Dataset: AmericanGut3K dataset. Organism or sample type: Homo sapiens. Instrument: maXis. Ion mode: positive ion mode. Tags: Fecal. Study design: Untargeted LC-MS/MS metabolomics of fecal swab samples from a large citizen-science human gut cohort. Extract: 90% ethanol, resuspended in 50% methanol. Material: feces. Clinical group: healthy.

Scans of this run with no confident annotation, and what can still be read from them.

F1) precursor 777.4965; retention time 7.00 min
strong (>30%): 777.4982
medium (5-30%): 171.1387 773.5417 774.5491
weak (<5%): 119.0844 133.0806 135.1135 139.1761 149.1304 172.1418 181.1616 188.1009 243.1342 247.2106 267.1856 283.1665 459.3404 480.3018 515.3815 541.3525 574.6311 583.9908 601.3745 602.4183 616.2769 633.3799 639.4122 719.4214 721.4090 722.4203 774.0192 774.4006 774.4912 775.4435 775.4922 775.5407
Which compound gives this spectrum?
Best ion formula, uncertain: C38H74NaO14+. This scan alone may not settle the call.

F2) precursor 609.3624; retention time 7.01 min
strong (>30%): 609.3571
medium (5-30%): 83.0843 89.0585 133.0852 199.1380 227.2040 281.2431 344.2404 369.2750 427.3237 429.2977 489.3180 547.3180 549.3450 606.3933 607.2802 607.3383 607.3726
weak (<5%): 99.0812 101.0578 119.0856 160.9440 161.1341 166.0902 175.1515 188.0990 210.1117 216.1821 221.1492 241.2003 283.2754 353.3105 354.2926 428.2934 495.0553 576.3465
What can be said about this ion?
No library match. No formula scored well. Neutral losses: C6H12O6 to 429.2977. Low-mass fragments fit 119.0856 C9H11+, 99.0812 C6H11O+, 89.0585 C4H9O2+, 83.0843 C6H11+. Possible markers: 89.0585 (polyethylene glycol unit).

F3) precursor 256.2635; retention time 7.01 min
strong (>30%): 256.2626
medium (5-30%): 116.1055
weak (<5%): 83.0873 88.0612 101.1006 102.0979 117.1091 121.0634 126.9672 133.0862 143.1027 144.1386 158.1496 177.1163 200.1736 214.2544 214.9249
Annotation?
Likely formula C16H33NO ([M+H]+, ion C16H34NO+).

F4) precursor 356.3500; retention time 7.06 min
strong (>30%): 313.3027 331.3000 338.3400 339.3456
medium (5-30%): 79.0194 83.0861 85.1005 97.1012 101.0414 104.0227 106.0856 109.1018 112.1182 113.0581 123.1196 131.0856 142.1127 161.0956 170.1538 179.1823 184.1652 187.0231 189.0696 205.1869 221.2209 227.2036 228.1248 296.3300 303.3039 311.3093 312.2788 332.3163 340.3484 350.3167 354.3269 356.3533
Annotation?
Best ion formula, uncertain: C22H46NO2+. Some main peaks are unassigned, so the spectrum may be mixed.

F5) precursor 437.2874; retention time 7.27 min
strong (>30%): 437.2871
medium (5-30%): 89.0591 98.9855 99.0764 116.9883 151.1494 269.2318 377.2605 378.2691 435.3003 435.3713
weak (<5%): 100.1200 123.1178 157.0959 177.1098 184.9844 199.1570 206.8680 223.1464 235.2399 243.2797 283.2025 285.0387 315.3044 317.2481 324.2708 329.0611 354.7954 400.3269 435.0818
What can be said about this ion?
Best ion formula, uncertain: C23H42NaO6+. This scan alone may not settle the call.

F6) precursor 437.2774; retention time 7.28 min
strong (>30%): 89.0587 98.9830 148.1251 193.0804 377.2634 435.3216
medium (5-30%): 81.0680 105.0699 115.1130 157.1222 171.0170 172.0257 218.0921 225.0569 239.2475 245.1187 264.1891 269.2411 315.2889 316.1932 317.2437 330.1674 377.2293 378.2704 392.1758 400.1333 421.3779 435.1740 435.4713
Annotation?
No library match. No formula scored well. Low-mass fragments fit 105.0699 C8H9+, 89.0587 C4H9O2+. Possible markers: 89.0587 (polyethylene glycol unit).

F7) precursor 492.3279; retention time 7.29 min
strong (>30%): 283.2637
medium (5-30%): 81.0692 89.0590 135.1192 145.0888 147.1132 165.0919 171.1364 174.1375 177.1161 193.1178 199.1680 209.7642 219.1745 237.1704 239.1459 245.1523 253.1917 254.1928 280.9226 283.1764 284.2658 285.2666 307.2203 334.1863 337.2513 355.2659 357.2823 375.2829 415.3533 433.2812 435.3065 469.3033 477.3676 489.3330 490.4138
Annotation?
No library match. No formula scored well. Low-mass fragments fit 89.0590 C4H9O2+, 81.0692 C6H9+. Possible markers: 89.0590 (polyethylene glycol unit).

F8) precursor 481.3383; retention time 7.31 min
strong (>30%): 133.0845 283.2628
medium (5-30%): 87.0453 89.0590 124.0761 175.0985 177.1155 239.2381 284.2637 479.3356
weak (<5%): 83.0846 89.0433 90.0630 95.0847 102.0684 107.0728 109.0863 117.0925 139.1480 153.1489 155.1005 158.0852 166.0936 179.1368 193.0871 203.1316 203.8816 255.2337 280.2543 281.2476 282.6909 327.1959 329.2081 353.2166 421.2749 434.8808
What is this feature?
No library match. No formula scored well. Low-mass fragments fit 124.0761 C7H10NO+, 89.0590 C4H9O2+. Possible markers: 89.0590 (polyethylene glycol unit).

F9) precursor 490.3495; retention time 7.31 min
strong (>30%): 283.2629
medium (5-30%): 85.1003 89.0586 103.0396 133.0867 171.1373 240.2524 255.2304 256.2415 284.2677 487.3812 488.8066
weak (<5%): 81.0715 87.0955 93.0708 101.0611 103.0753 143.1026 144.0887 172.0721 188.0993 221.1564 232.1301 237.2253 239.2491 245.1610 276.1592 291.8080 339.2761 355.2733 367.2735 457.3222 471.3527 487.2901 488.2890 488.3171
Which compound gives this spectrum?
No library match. No formula scored well. Low-mass fragments fit 103.0396 C4H7O3+, 89.0586 C4H9O2+, 85.1003 C6H13+.

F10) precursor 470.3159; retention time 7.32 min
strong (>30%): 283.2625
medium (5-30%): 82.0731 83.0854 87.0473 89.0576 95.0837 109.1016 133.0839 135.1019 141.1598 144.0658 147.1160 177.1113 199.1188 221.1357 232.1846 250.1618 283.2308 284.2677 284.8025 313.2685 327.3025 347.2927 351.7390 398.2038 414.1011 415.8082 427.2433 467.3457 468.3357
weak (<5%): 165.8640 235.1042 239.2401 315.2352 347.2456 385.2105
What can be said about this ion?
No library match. No formula scored well. Low-mass fragments fit 147.1160 C11H15+, 144.0658 C6H10NO3+, 135.1019 C6H15O3+, 109.1016 C8H13+, 83.0854 C6H11+.

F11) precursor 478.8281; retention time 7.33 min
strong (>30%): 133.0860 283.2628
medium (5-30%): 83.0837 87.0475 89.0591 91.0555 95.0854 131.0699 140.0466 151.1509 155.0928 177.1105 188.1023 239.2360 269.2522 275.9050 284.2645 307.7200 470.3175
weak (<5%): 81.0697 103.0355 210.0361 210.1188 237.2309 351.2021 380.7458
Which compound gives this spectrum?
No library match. No formula scored well. Low-mass fragments fit 133.0860 C6H13O3+, 95.0854 C7H11+, 89.0591 C4H9O2+. Possible markers: 133.0860 (polyethylene glycol unit).

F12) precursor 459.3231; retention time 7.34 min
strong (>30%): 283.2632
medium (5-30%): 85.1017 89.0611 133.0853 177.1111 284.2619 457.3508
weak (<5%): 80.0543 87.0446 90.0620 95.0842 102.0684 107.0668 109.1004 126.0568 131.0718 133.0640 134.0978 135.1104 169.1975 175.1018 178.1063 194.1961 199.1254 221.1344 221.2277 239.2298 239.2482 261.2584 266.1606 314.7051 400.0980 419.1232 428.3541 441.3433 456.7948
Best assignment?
Best ion formula, uncertain: C27H43N2O4+. This scan alone may not settle the call.
Peak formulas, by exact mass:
- 85.1017 C6H13+
- 283.2632 C18H35O2+

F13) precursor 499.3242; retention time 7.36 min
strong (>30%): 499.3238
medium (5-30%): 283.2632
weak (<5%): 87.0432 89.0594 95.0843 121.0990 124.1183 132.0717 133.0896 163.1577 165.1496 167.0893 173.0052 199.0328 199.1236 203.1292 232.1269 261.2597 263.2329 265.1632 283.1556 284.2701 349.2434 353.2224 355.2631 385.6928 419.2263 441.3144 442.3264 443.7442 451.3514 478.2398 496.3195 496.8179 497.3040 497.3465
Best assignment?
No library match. No formula scored well. Low-mass fragments fit 89.0594 C4H9O2+, 87.0432 C4H7O2+. Possible markers: 89.0594 (polyethylene glycol unit).

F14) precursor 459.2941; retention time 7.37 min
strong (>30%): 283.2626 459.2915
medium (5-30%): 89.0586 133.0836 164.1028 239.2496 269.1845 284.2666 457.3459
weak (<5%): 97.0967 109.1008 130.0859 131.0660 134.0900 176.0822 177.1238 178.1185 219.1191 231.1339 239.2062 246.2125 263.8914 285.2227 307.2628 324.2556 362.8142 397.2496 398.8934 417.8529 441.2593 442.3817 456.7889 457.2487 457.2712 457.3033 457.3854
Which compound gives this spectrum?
Best ion formula, uncertain: C24H43O8+. This scan alone may not settle the call.
Peak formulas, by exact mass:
- 89.0586 C4H9O2+
- 109.1008 C8H13+
- 283.2626 C18H35O2+
- 459.2915 precursor

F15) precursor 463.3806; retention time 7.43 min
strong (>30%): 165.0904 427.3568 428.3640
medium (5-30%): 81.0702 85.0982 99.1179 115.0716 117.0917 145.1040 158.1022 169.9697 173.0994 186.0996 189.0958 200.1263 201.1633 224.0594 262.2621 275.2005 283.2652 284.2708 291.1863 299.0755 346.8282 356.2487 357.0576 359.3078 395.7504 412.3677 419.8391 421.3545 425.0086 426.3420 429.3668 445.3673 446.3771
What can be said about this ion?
Composition C29H51O4+; not identified further. This scan alone may not settle the call.
Peak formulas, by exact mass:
- 81.0702 C6H9+
- 117.0917 C6H13O2+
- 165.0904 C10H13O2+
- 201.1633 C15H21+
- 275.2005 C18H27O2+
- 427.3568 C29H47O2+ (2 H2O lost)
- 428.3640 C29H48O2+•
- 445.3673 C29H49O3+ (H2O lost)
- 446.3771 C29H50O3+•
Structure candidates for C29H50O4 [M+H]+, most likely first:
- Alpha-Tocospiro A, CC(=O)C1(O)C(C)=C(C)C(=O)C12CCC(C)(CCCC(C)CCCC(C)CCCC(C)C)O2 0.11
- CC1=C(C)C(=O)C(CCC(C)(O)CCCC(C)CCCC(C)CCCC(C)(C)O)=C(C)C1=O 0.03
- not listed 0.86

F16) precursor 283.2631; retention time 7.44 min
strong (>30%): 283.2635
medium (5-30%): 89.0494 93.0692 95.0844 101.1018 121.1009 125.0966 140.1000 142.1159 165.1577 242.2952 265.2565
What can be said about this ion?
Likely formula C18H34O2 ([M+H]+, ion C18H35O2+).
